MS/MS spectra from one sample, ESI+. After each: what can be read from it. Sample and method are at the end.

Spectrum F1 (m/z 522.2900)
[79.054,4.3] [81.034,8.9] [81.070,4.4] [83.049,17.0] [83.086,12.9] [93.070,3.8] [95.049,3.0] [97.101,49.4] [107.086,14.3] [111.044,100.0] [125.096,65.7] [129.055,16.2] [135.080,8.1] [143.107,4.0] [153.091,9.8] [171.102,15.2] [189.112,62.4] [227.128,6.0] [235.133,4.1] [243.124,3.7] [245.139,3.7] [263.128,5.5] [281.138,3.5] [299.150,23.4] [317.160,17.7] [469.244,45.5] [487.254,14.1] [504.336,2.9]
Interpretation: Likely formula C24H40O11 ([M+NH4]+, ion C24H44NO11+). Retention time: 4.1 min.
Fragment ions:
- 487.254 C24H39O10+ (H2O + NH3 lost)
- 469.244 C24H37O9+ (2 H2O + NH3 lost)
- 317.160 C15H25O7+
- 299.150 C15H23O6+
- 263.128 C15H19O4+
- 235.133 C14H19O3+
- 227.128 C12H19O4+
- 189.112 C9H17O4+
- 171.102 C9H15O3+
- 153.091 C9H13O2+
- 129.055 C6H9O3+
- 111.044 C6H7O2+
- 107.086 C8H11+
- 97.101 C7H13+
- 83.086 C6H11+
- 83.049 C5H7O+
- 81.070 C6H9+
- 81.034 C5H5O+
- 79.054 C6H7+

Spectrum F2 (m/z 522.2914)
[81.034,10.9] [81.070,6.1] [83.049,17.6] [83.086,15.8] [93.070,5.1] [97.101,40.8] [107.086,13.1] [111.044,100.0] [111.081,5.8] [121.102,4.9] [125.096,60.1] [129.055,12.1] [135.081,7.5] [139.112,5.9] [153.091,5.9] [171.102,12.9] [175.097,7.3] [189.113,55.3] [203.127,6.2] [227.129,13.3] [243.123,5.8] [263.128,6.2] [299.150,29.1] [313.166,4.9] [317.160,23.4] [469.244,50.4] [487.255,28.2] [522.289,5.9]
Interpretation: Likely formula C24H40O11 ([M+NH4]+, ion C24H44NO11+). Retention time: 4.2 min.
Fragment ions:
- 522.289 precursor
- 487.255 C24H39O10+ (H2O + NH3 lost)
- 469.244 C24H37O9+ (2 H2O + NH3 lost)
- 317.160 C15H25O7+
- 313.166 C16H25O6+
- 299.150 C15H23O6+
- 263.128 C15H19O4+
- 243.123 C12H19O5+
- 227.129 C12H19O4+
- 189.113 C9H17O4+
- 175.097 C8H15O4+
- 171.102 C9H15O3+
- 153.091 C9H13O2+
- 139.112 C9H15O+
- 129.055 C6H9O3+
- 111.081 C7H11O+
- 111.044 C6H7O2+
- 107.086 C8H11+
- 97.101 C7H13+
- 93.070 C7H9+
- 83.086 C6H11+
- 83.049 C5H7O+
- 81.070 C6H9+
- 81.034 C5H5O+

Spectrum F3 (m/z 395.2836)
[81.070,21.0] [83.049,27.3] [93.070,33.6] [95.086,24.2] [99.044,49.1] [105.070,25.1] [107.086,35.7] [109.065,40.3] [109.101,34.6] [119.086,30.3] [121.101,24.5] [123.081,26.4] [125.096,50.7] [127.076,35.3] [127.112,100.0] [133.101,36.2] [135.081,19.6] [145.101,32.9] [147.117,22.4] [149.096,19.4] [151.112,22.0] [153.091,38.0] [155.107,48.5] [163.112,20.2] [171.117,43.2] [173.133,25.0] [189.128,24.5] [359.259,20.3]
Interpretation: Low-mass fragments fit 173.133 C13H17+, 171.117 C13H15+, 163.112 C11H15O+, 155.107 C9H15O2+, 151.112 C10H15O+, 149.096 C10H13O+, 147.117 C11H15+, 145.101 C11H13+, 133.101 C10H13+, 127.112 C8H15O+, 127.076 C7H11O2+, 123.081 C8H11O+, 119.086 C9H11+, 109.101 C8H13+, 109.065 C7H9O+, 107.086 C8H11+, 105.070 C8H9+, 99.044 C5H7O2+, 95.086 C7H11+, 93.070 C7H9+, 83.049 C5H7O+, 81.070 C6H9+. Candidate ion formulas, none certain: C20H43O5S+ (score 0.33, explains 100%). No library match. Retention time: 4.2 min.

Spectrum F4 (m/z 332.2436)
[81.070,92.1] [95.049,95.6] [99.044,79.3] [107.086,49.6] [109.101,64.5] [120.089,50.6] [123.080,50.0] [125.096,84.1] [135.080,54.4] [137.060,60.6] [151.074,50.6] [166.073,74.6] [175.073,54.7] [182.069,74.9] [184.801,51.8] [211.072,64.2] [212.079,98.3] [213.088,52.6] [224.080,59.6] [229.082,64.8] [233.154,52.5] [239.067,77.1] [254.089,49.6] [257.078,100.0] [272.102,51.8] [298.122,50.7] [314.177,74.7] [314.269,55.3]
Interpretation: Best ion formula, uncertain: C17H34NO5+. This scan alone may not settle the call. Retention time: 4.2 min.

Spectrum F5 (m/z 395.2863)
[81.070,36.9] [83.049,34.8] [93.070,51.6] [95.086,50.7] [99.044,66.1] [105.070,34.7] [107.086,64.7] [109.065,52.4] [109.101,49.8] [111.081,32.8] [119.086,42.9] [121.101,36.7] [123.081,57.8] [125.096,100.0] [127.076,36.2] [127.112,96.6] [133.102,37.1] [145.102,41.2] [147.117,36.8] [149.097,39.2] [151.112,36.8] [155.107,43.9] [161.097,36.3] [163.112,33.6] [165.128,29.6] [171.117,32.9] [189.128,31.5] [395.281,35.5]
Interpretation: Low-mass fragments fit 171.117 C13H15+, 165.128 C11H17O+, 163.112 C11H15O+, 155.107 C9H15O2+, 149.097 C10H13O+, 147.117 C11H15+, 145.102 C11H13+, 133.102 C10H13+, 127.112 C8H15O+, 127.076 C7H11O2+, 123.081 C8H11O+, 119.086 C9H11+, 111.081 C7H11O+, 109.101 C8H13+, 109.065 C7H9O+, 107.086 C8H11+, 105.070 C8H9+, 99.044 C5H7O2+, 95.086 C7H11+, 93.070 C7H9+, 83.049 C5H7O+, 81.070 C6H9+. No confident formula. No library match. Retention time: 4.2 min.

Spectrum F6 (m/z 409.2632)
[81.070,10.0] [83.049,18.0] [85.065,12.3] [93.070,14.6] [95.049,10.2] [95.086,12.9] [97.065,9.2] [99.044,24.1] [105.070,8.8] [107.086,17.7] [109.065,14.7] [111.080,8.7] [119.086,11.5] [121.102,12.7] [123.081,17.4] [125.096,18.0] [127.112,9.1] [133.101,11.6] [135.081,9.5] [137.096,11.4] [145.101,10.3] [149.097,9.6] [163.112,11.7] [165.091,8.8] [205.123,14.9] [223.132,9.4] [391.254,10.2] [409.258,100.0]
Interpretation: Losses from the precursor: H2O to 391.254. Candidate ion formulas, none certain: C20H41O6S+ (score 0.90, explains 100%). If right, neutral C20H40O6S, [M+H]+. If C20H41O6S+: fragments: 391.254 C20H39O5S+, 223.132 C13H19O3+, 205.123 C13H17O2+, 165.091 C10H13O2+, 163.112 C11H15O+, 149.097 C10H13O+, 145.101 C11H13+, 137.096 C9H13O+, 133.101 C10H13+, 127.112 C8H15O+, 123.081 C8H11O+, 119.086 C9H11+, 111.080 C7H11O+, 109.065 C7H9O+, 107.086 C8H11+, 105.070 C8H9+, 99.044 C5H7O2+, 97.065 C6H9O+, 95.086 C7H11+, 95.049 C6H7O+, 93.070 C7H9+, 85.065 C5H9O+, 83.049 C5H7O+, 81.070 C6H9+. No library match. Retention time: 4.3 min.

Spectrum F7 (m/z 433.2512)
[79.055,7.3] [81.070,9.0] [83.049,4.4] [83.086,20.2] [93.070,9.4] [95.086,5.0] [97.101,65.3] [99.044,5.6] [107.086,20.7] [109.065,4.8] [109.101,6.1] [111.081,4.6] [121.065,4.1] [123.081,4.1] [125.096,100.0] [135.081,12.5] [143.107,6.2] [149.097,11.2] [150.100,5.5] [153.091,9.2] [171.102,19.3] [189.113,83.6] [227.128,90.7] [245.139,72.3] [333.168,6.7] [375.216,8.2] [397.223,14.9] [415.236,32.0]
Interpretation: Low-mass fragments fit 149.097 C10H13O+, 143.107 C8H15O2+, 109.101 C8H13+, 107.086 C8H11+, 99.044 C5H7O2+, 97.101 C7H13+, 95.086 C7H11+, 93.070 C7H9+, 83.086 C6H11+, 81.070 C6H9+, 79.055 C6H7+. No confident formula. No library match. Retention time: 4.3 min.

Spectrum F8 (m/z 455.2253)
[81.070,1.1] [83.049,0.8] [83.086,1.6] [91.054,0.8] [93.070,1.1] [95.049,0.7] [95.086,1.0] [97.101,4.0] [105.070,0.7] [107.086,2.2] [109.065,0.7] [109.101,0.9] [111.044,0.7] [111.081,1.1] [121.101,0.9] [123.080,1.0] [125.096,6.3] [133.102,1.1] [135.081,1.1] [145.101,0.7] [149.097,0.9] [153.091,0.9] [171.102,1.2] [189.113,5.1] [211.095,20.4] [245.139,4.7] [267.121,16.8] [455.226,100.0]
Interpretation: Best ion formula, uncertain: C21H36NaO9+. Retention time: 4.3 min.
Fragment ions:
- 455.226 precursor
- 267.121 C12H20NaO5+
- 245.139 C12H21O5+
- 211.095 C9H16NaO4+
- 189.113 C9H17O4+
- 171.102 C9H15O3+
- 153.091 C9H13O2+
- 149.097 C10H13O+
- 133.102 C10H13+
- 123.080 C8H11O+
- 111.081 C7H11O+
- 109.101 C8H13+
- 107.086 C8H11+
- 97.101 C7H13+
- 95.086 C7H11+
- 93.070 C7H9+
- 83.086 C6H11+
- 81.070 C6H9+

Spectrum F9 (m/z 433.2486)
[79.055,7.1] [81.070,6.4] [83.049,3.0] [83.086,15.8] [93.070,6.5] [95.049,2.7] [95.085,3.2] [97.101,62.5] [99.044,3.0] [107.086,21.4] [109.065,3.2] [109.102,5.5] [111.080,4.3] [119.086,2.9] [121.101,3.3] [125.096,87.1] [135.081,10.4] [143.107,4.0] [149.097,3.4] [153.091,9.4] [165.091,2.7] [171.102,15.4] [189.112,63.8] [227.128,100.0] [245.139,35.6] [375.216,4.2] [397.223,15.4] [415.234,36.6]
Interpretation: Reads as magnesium adduct ion (MgC18H39N3O5S+). Retention time: 4.3 min.

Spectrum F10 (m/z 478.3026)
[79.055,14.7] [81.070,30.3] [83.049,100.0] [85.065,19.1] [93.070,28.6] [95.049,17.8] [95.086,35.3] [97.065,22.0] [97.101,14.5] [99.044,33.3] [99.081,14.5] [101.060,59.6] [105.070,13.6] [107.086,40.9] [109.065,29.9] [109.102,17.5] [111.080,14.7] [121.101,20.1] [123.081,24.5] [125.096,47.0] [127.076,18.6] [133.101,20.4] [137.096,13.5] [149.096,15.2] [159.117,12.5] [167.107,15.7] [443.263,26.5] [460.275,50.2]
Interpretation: Best ion formula, uncertain: C23H44NO9+. Retention time: 4.3 min.
Fragment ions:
- 443.263 C23H39O8+ (H2O + NH3 lost)
- 167.107 C10H15O2+
- 159.117 C12H15+
- 149.096 C10H13O+
- 137.096 C9H13O+
- 133.101 C10H13+
- 127.076 C7H11O2+
- 123.081 C8H11O+
- 111.080 C7H11O+
- 109.102 C8H13+
- 109.065 C7H9O+
- 107.086 C8H11+
- 105.070 C8H9+
- 101.060 C5H9O2+
- 99.081 C6H11O+
- 99.044 C5H7O2+
- 97.101 C7H13+
- 97.065 C6H9O+
- 95.086 C7H11+
- 95.049 C6H7O+
- 93.070 C7H9+
- 85.065 C5H9O+
- 83.049 C5H7O+
- 81.070 C6H9+
- 79.055 C6H7+

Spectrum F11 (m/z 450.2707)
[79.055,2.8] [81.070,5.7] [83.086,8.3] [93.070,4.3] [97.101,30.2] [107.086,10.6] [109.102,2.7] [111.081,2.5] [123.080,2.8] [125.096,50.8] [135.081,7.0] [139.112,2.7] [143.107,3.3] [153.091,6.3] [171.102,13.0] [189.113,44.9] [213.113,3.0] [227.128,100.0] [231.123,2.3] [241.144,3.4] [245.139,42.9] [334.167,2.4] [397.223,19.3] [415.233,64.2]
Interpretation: Best ion formula, uncertain: C21H40NO9+. Retention time: 4.4 min.
Fragment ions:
- 415.233 C21H35O8+ (H2O + NH3 lost)
- 397.223 C21H33O7+ (2 H2O + NH3 lost)
- 245.139 C12H21O5+
- 227.128 C12H19O4+
- 189.113 C9H17O4+
- 171.102 C9H15O3+
- 153.091 C9H13O2+
- 107.086 C8H11+
- 97.101 C7H13+
- 93.070 C7H9+
- 83.086 C6H11+
- 81.070 C6H9+

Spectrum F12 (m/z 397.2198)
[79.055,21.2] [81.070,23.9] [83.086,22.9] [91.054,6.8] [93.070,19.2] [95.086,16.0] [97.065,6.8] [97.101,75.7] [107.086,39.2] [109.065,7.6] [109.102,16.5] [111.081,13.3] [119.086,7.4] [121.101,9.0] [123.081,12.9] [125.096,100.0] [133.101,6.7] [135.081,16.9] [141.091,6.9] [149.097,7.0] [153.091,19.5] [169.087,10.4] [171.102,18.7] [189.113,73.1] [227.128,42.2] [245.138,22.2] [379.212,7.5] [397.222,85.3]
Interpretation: Best ion formula, uncertain: C19H34NaO7+. Another ion of the same compound would help confirm this. Retention time: 4.4 min.
Fragment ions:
- 397.222 precursor
- 379.212 C19H32NaO6+ (H2O lost)
- 245.138 C12H21O5+
- 227.128 C12H19O4+
- 189.113 C9H17O4+
- 171.102 C9H15O3+
- 169.087 C9H13O3+
- 153.091 C9H13O2+
- 149.097 C10H13O+
- 141.091 C8H13O2+
- 133.101 C10H13+
- 123.081 C8H11O+
- 119.086 C9H11+
- 111.081 C7H11O+
- 109.102 C8H13+
- 109.065 C7H9O+
- 107.086 C8H11+
- 97.101 C7H13+
- 97.065 C6H9O+
- 95.086 C7H11+
- 93.070 C7H9+
- 91.054 C7H7+
- 83.086 C6H11+
- 81.070 C6H9+
- 79.055 C6H7+

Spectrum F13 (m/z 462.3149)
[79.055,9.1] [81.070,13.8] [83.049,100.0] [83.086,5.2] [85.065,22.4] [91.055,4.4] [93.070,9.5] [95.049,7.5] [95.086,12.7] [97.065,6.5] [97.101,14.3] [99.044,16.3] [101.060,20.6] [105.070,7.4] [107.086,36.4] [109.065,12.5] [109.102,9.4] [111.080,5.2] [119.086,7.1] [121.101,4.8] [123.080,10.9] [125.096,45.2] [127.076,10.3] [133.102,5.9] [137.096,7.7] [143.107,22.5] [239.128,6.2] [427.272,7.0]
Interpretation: Low-mass fragments fit 143.107 C8H15O2+, 137.096 C9H13O+, 133.102 C10H13+, 127.076 C7H11O2+, 119.086 C9H11+, 109.102 C8H13+, 109.065 C7H9O+, 107.086 C8H11+, 105.070 C8H9+, 101.060 C5H9O2+, 99.044 C5H7O2+, 97.101 C7H13+, 97.065 C6H9O+, 95.086 C7H11+, 95.049 C6H7O+, 93.070 C7H9+, 85.065 C5H9O+, 83.086 C6H11+, 83.049 C5H7O+, 81.070 C6H9+, 79.055 C6H7+. Candidate ion formulas, none certain: C27H45NO3P+ (score 0.09, explains 100%). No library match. Retention time: 4.4 min.

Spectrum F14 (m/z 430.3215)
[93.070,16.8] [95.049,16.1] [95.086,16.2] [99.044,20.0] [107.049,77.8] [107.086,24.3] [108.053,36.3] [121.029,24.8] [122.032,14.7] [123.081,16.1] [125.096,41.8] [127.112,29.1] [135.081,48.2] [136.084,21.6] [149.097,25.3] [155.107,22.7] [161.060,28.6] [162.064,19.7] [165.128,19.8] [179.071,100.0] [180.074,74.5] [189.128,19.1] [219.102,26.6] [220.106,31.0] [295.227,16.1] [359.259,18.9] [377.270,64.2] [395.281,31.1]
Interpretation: Low-mass fragments fit 165.128 C11H17O+, 155.107 C9H15O2+, 149.097 C10H13O+, 127.112 C8H15O+, 123.081 C8H11O+, 107.086 C8H11+, 107.049 C7H7O+, 99.044 C5H7O2+, 95.086 C7H11+, 95.049 C6H7O+, 93.070 C7H9+. No confident formula. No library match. Retention time: 4.4 min.

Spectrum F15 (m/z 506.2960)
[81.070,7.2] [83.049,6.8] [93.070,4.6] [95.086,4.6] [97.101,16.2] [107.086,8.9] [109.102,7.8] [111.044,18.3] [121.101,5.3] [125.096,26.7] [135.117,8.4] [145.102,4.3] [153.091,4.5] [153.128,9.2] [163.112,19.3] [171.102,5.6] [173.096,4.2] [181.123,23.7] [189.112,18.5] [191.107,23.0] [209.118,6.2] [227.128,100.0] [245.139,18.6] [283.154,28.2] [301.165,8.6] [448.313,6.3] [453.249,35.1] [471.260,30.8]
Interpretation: Likely formula C24H40O10 ([M+NH4]+, ion C24H44NO10+). Retention time: 4.4 min.
Fragment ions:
- 471.260 C24H39O9+ (H2O + NH3 lost)
- 453.249 C24H37O8+ (2 H2O + NH3 lost)
- 301.165 C15H25O6+
- 283.154 C15H23O5+
- 245.139 C12H21O5+
- 227.128 C12H19O4+
- 209.118 C12H17O3+
- 191.107 C12H15O2+
- 189.112 C9H17O4+
- 181.123 C11H17O2+
- 173.096 C12H13O+
- 171.102 C9H15O3+
- 163.112 C11H15O+
- 153.128 C10H17O+
- 153.091 C9H13O2+
- 145.102 C11H13+
- 135.117 C10H15+
- 111.044 C6H7O2+
- 109.102 C8H13+
- 107.086 C8H11+
- 97.101 C7H13+
- 95.086 C7H11+
- 93.070 C7H9+
- 83.049 C5H7O+
- 81.070 C6H9+

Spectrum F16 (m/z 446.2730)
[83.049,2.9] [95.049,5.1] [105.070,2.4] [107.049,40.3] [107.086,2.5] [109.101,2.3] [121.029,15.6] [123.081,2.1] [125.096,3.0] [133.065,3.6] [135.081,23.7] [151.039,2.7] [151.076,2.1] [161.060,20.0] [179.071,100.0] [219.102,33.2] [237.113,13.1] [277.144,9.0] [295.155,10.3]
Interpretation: Low-mass fragments fit 107.049 C7H7O+, 95.049 C6H7O+. No confident formula. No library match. Retention time: 4.4 min.

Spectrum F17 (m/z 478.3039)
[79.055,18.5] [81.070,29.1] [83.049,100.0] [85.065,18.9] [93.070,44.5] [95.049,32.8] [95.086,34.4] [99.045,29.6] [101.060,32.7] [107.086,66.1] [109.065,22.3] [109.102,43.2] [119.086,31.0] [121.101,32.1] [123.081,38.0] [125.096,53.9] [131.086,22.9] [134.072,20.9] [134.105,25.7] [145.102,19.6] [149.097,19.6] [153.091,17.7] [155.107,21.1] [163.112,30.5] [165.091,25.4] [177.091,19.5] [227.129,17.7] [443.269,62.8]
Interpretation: Best ion formula, uncertain: C23H44NO9+. Retention time: 4.5 min.
Fragment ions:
- 227.129 C12H19O4+
- 177.091 C11H13O2+
- 165.091 C10H13O2+
- 163.112 C11H15O+
- 155.107 C9H15O2+
- 153.091 C9H13O2+
- 149.097 C10H13O+
- 145.102 C11H13+
- 131.086 C10H11+
- 123.081 C8H11O+
- 119.086 C9H11+
- 109.102 C8H13+
- 109.065 C7H9O+
- 107.086 C8H11+
- 101.060 C5H9O2+
- 99.045 C5H7O2+
- 95.086 C7H11+
- 95.049 C6H7O+
- 93.070 C7H9+
- 85.065 C5H9O+
- 83.049 C5H7O+
- 81.070 C6H9+
- 79.055 C6H7+

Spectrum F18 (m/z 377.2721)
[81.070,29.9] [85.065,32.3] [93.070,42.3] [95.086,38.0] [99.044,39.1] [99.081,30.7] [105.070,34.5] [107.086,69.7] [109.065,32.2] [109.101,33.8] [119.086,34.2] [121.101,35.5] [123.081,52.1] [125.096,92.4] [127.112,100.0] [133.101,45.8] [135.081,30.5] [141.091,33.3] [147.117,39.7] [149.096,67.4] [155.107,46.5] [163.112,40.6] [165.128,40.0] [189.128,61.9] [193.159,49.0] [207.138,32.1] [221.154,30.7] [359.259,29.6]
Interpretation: Candidate ion formulas, none certain: C20H41O4S+ (score 0.88, explains 100%). If right, neutral C20H40O4S, [M+H]+. If C20H41O4S+: main product ions: 207.138 C13H19O2+, 193.159 C13H21O+, 189.128 C13H17O+, 165.128 C11H17O+, 163.112 C11H15O+, 155.107 C9H15O2+, 149.096 C10H13O+, 147.117 C11H15+, 141.091 C8H13O2+, 133.101 C10H13+, 127.112 C8H15O+, 123.081 C8H11O+, 119.086 C9H11+, 109.101 C8H13+, 109.065 C7H9O+, 107.086 C8H11+, 105.070 C8H9+, 99.081 C6H11O+, 99.044 C5H7O2+, 95.086 C7H11+, 93.070 C7H9+, 85.065 C5H9O+, 81.070 C6H9+. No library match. Retention time: 4.5 min.

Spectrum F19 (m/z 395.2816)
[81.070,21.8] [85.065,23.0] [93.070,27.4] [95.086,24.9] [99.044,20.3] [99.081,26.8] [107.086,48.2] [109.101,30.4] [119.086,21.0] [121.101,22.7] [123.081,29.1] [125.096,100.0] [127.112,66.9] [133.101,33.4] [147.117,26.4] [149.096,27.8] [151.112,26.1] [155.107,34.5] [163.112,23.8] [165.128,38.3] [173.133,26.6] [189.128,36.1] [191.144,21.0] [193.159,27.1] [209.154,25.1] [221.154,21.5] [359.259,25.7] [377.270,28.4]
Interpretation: Losses from the precursor: H2O to 377.270. Candidate ion formulas, none certain: C23H39O5+ (score 0.80, explains 100%); C24H35N4O+ (score 0.20, explains 86%). If C23H39O5+: fragment formulas: 377.270 C23H37O4+, 359.259 C23H35O3+, 221.154 C14H21O2+, 209.154 C13H21O2+, 193.159 C13H21O+, 191.144 C13H19O+, 189.128 C13H17O+, 173.133 C13H17+, 165.128 C11H17O+, 163.112 C11H15O+, 155.107 C9H15O2+, 151.112 C10H15O+, 149.096 C10H13O+, 147.117 C11H15+, 133.101 C10H13+, 127.112 C8H15O+, 123.081 C8H11O+, 119.086 C9H11+, 109.101 C8H13+, 107.086 C8H11+, 99.081 C6H11O+, 99.044 C5H7O2+, 95.086 C7H11+, 93.070 C7H9+, 85.065 C5H9O+, 81.070 C6H9+. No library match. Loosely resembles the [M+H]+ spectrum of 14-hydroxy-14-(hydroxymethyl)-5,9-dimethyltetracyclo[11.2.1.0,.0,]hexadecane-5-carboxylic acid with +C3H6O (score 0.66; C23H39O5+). Retention time: 4.5 min.

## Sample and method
Species named by the depositors: Homo sapiens
Acquired on: Q Exactive
Sample: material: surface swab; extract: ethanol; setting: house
Dataset: Homechem LCMS data
Tags: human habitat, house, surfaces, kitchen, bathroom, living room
